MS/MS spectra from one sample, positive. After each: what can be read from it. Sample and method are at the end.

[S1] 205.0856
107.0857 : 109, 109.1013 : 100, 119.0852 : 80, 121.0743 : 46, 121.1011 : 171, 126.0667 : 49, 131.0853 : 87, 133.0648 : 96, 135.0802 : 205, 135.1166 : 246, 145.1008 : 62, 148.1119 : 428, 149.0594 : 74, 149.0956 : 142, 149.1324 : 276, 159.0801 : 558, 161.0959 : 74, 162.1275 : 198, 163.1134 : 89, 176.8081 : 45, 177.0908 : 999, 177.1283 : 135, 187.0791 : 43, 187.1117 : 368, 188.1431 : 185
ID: Tentative composition C12H13O3+. tR 2755 s.
Peaks: 107.0857 C8H11+ | 119.0852 C9H11+ | 121.1011 C9H13+ | 131.0853 C10H11+ | 133.0648 C9H9O+ | 135.0802 C9H11O+ | 149.0594 C9H9O2+ | 149.0956 C10H13O+ | 159.0801 C11H11O+ | 161.0959 C11H13O+ | 177.0908 C11H13O2+

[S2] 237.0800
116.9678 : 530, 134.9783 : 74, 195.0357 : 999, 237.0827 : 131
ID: Reads as calcium adduct ion (CaC8H21O3S+). tR 2755 s.

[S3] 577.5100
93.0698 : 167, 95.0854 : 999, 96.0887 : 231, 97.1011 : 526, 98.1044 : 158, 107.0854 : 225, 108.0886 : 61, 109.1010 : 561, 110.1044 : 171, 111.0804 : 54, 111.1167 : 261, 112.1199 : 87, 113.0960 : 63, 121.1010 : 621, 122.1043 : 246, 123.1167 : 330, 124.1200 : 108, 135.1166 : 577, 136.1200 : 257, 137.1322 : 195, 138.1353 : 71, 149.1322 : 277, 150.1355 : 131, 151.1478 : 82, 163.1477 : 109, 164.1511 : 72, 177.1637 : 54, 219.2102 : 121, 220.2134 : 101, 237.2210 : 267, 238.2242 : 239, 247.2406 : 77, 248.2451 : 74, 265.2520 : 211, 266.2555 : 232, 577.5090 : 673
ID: Fragments with one fitting formula: 163.1477 C12H19+, 151.1478 C11H19+, 149.1322 C11H17+, 137.1322 C10H17+, 135.1166 C10H15+, 123.1167 C9H15+, 121.1010 C9H13+, 111.1167 C8H15+, 109.1010 C8H13+, 107.0854 C8H11+, 97.1011 C7H13+, 95.0854 C7H11+, 93.0698 C7H9+. Candidate ion formulas, none certain: C37H70O2P+, score 0.77. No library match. tR 2758 s.

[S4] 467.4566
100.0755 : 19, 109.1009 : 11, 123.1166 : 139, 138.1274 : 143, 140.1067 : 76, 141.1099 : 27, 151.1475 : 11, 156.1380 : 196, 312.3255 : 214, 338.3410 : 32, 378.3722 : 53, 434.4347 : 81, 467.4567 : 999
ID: Ion C29H59N2O2+, likely [M+H]+ of C29H58N2O2; structure open. tR 2762 s.
Structure candidates for C29H58N2O2 [M+H]+, most likely first: CCCCCCCCCCCCCCCCCCCC(=O)NC1CC(C)(C)N(O)C(C)(C)C1 (in silico) 20% | something else 80%
Peaks: 100.0755 C5H10NO+ | 109.1009 C8H13+ | 123.1166 C9H15+ | 138.1274 C9H16N+ | 140.1067 C8H14NO+ | 151.1475 C11H19+ | 156.1380 C9H18NO+ | 312.3255 C20H42NO+ | 338.3410 C22H44NO+ | 378.3722 C25H48NO+ | 467.4567 precursor

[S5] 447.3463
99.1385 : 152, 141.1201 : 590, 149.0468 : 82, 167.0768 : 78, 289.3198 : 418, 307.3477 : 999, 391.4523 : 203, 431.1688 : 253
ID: Tentative composition C28H47O4+. This scan alone may not settle the call. Some main peaks are unassigned, so the spectrum may be mixed. tR 2771 s.

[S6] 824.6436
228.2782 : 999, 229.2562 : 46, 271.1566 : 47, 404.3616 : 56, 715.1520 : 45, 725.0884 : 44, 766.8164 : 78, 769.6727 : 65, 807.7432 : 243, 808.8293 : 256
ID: Tentative composition C44H90NO12+. This scan alone may not settle the call. Some main peaks are unassigned, so the spectrum may be mixed. tR 2780 s.

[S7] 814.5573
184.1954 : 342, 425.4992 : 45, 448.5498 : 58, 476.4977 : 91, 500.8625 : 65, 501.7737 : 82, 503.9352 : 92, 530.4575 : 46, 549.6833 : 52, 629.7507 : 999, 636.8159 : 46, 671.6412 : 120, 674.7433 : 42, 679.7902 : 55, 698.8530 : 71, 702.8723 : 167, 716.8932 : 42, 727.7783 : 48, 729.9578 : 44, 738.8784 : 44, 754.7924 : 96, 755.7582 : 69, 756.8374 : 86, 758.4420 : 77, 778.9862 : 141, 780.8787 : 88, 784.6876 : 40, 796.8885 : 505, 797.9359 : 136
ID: Tentative composition C44H81NO10P+. This scan alone may not settle the call. Some main peaks are unassigned, so the spectrum may be mixed. tR 2783 s.

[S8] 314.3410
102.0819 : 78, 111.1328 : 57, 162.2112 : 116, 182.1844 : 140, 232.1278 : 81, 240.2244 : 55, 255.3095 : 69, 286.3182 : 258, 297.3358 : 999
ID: Tentative composition C20H44NO+. This scan alone may not settle the call. Some main peaks are unassigned, so the spectrum may be mixed. tR 2789 s.

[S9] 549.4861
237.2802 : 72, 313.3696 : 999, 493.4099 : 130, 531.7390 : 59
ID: Composition C35H65O4+; not identified further. This scan alone may not settle the call. tR 2789 s.

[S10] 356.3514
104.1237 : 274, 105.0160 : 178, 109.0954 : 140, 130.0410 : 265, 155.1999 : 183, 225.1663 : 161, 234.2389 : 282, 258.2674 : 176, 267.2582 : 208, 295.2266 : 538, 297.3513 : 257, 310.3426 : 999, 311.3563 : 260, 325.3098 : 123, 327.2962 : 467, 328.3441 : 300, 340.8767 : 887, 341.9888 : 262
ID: Tentative composition C22H46NO2+. Some main peaks are unassigned, so the spectrum may be mixed. tR 2790 s.

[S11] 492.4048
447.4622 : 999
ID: Tentative composition C30H54NO4+. This scan alone may not settle the call. Some main peaks are unassigned, so the spectrum may be mixed. tR 2798 s.

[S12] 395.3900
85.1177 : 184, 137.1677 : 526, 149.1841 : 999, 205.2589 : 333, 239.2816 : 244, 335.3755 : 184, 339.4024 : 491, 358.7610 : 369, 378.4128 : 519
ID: Composition C26H51O2+; not identified further. This scan alone may not settle the call. Some main peaks are unassigned, so the spectrum may be mixed. tR 2800 s.

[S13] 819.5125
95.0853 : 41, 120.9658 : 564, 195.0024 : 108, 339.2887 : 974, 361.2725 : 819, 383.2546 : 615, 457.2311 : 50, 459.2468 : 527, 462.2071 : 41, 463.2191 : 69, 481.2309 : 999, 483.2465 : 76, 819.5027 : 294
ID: Ion C44H77NaO10P+, likely [M+Na]+ of C44H77O10P; structure open. tR 2801 s.
Peaks: 95.0853 C7H11+ | 195.0024 C3H9NaO6P+ | 339.2887 C21H39O3+ | 457.2311 C21H39NaO7P+ | 459.2468 C21H41NaO7P+ | 463.2191 C23H37NaO6P+ | 481.2309 C23H39NaO7P+ | 483.2465 C23H41NaO7P+

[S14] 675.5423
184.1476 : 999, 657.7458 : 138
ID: Tentative composition C37H76N2O6P+. This scan alone may not settle the call. tR 2808 s.

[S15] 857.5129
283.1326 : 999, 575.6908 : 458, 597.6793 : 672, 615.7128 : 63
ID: Tentative composition C43H79NaO13P+. This scan alone may not settle the call. Some main peaks are unassigned, so the spectrum may be mixed. tR 2810 s.

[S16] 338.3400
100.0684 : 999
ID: Tentative composition C22H44NO+. Some main peaks are unassigned, so the spectrum may be mixed. tR 2810 s.

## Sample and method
Source: Homo sapiens
MS platform: LTQ Orbitrap Velos
Time: 48 h
Treatment: icMERS-CoV infection
Material: primary human airway epithelial cells
Method: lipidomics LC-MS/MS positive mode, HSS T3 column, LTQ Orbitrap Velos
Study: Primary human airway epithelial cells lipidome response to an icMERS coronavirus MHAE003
